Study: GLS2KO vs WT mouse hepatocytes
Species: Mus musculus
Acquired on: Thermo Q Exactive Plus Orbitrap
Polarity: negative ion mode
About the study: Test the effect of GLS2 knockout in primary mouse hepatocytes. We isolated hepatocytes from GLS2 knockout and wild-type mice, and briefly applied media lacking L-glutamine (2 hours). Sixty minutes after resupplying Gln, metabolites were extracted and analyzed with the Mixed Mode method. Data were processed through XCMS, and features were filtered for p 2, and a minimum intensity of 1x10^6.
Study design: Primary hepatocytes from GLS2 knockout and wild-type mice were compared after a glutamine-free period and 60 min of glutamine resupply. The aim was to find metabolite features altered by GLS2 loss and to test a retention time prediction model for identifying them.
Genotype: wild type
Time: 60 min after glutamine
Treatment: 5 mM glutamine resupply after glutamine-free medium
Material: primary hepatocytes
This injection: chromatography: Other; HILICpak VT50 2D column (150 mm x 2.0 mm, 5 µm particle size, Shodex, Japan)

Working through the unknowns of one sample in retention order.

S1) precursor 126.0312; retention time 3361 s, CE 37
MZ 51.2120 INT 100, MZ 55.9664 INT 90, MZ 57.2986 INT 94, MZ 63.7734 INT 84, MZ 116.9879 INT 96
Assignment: Ion formula probably C4H4N3O2-. This scan alone may not settle the call. Some main peaks are unassigned, so the spectrum may be mixed. The spectrum may be mixed.

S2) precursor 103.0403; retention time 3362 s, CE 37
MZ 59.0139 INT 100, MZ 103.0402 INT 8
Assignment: Composition C4H7O3-; not identified further. This scan alone may not settle the call. Estimated probability 0.98.
Fragment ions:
  m/z 103.0402 C4H7O3- precursor
  m/z 59.0139 C2H3O2- (loss of C2H4O)

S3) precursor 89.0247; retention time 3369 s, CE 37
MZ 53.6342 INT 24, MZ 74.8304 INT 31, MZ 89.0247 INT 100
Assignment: Composition C3H5O3-; not identified further. This scan alone may not settle the call.
